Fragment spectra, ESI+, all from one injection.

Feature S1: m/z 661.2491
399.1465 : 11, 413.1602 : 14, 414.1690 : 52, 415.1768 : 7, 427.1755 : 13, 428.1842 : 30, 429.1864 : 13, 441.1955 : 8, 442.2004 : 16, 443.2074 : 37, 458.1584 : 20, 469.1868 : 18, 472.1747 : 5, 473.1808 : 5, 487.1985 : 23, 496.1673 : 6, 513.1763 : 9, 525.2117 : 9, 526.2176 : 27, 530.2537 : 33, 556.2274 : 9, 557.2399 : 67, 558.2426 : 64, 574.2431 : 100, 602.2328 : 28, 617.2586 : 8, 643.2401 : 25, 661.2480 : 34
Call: Losses from the precursor: H2O to 643.2401. Ranked ion formulas (unconfirmed): C33H40F2N2O8P+ (100% of fragment height); C34H40ClF2N2O7+ (100% of fragment height). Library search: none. Energy setting: 27.5.

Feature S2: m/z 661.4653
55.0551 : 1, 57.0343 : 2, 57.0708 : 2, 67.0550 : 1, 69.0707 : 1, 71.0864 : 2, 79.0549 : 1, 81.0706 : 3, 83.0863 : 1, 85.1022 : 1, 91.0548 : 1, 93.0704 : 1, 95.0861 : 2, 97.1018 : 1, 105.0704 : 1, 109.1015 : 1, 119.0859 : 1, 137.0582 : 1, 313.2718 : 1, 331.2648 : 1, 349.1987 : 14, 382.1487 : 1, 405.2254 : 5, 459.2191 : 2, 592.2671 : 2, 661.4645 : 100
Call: Peaks explained: 405.2254 C21H34NaO6+, 349.1987 C18H30NaO5+, 81.0706 C6H9+. [M+Na]+ of C37H66O8; a weak lead is CCCCCC(O)C=CC1C(O)CC(O)C1CC=CCC(=O)OC(CO)COC(=O)CCCCCCCCCCCCC(C)C or something close to it. Energy setting: 27.5.
Chance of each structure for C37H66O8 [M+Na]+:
- CCCCCC(O)C=CC1C(O)CC(O)C1CC=CCC(=O)OCC(O)COC(=O)CCCCCCCCCCCCC(C)C (0.16)
- CCCCCCCCCCCCCCCC(=O)OCC(O)COC(=O)CC=CCC1C(O)CC(O)C1C=CC(O)CCCCC (0.09)
- CCCCCC(O)C=CC1C(O)CC(O)C1CC=CCC(=O)OC(CO)COC(=O)CCCCCCCCCCCCC(C)C (0.03)
- CCCCCCCCCCCCCCCC(=O)OCC(CO)OC(=O)CC=CCC1C(O)CC(O)C1C=CC(O)CCCCC (0.03)
- something else (0.69)

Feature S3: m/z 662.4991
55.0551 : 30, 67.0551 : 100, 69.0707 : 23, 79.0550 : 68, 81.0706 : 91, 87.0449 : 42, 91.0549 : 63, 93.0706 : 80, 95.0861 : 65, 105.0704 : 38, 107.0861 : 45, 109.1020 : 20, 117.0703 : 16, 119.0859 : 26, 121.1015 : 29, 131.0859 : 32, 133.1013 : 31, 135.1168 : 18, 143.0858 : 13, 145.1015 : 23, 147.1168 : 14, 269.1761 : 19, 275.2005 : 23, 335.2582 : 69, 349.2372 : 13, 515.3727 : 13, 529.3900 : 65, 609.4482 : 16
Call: Fragment formulas: 93.0706 C7H9+, 81.0706 C6H9+, 67.0551 C5H7+. Best ion formula, uncertain: C39H68NO7+. Energy setting: 27.5.

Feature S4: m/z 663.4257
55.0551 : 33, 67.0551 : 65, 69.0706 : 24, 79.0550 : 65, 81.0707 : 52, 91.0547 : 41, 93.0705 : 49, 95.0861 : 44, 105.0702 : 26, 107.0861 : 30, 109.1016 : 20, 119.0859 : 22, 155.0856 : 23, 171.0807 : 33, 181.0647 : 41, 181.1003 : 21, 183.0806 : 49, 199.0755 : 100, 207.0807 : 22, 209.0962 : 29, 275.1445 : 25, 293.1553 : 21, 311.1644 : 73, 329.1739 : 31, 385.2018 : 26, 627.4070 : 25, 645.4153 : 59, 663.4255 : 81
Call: Losses from the precursor: H2O to 645.4153, 2 H2O to 627.4070. Small ions: 95.0861 C7H11+, 93.0705 C7H9+, 91.0547 C7H7+. Formula: undetermined. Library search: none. Energy setting: 27.5.

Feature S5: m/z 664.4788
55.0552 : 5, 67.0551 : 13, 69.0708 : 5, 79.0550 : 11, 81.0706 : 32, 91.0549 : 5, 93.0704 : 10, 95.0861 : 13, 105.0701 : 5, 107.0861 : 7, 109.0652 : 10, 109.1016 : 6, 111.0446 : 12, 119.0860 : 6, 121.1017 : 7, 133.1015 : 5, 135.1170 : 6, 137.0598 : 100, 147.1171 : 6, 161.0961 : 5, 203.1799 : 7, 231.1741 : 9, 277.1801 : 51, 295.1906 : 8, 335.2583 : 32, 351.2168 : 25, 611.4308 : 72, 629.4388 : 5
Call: Fragment formulas: 611.4308 C38H59O6+, 277.1801 C17H25O3+, 137.0598 C8H9O2+, 81.0706 C6H9+. C38H66NO8+; most likely C38H62O8 as [M+NH4]+. No structure assigned. Energy setting: 27.5.

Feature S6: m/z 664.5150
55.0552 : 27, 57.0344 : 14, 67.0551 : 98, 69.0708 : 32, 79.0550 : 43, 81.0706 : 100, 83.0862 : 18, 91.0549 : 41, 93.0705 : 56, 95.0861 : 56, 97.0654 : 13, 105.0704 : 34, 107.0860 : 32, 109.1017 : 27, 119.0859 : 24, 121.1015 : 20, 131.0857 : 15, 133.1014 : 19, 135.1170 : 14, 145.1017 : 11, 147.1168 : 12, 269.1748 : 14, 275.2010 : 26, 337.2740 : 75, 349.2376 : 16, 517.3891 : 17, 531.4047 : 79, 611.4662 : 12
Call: Fragment formulas: 531.4047 C33H55O5+, 337.2740 C21H37O3+, 81.0706 C6H9+, 67.0551 C5H7+. Best ion formula, uncertain: C39H70NO7+. Energy setting: 27.5.

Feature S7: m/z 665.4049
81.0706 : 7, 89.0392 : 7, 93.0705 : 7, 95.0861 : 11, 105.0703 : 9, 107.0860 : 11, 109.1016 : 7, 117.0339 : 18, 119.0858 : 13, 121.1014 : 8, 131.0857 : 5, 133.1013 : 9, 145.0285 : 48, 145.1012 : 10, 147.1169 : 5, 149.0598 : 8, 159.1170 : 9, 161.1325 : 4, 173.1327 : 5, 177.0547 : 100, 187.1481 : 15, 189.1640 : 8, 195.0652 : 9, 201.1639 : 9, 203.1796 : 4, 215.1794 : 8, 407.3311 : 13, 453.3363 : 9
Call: Main product ions: 187.1481 C14H19+, 177.0547 C10H9O3+, 145.0285 C9H5O2+, 117.0339 C8H5O+. C40H57O8+; most likely C40H56O8 as [M+H]+. No structure assigned. Likely class: Prenol lipids. Energy setting: 27.5.
Chance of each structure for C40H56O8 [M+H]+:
- 3-O-trans-Feruloyleuscaphic acid, COc1cc(C=CC(=O)OC2C(O)CC3(C)C(CCC4(C)C3CC=C3C5C(C(=O)O)(CCC(C)C5(C)O)CCC34C)C2(C)C)ccc1O (0.14)
- COc1cc(C=CC(=O)OCC2(C)C(O)C(O)CC3(C)C2CCC2(C)C3CC=C3C4CC(C)(C)CCC4(C(=O)O)CCC32C)ccc1O (in silico) (0.03)
- something else (0.83)

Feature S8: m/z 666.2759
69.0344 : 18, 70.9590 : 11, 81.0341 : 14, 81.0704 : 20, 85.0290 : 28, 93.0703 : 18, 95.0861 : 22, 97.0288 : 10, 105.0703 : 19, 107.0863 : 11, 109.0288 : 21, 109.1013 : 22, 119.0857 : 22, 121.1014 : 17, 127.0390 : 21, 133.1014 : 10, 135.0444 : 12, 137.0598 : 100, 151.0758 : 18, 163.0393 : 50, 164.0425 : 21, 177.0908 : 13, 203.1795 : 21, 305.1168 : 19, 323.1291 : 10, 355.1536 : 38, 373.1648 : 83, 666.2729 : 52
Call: Small ions: 119.0857 C9H11+, 109.1013 C8H13+, 85.0290 C4H5O2+. Formula: undetermined. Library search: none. Energy setting: 27.5.

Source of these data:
Species named by the depositors: Forsythia viridissima
Acquired on: Q Exactive
Title: Reference metabolome of Forsythia viridissima, several tissues, redundant spectra removed
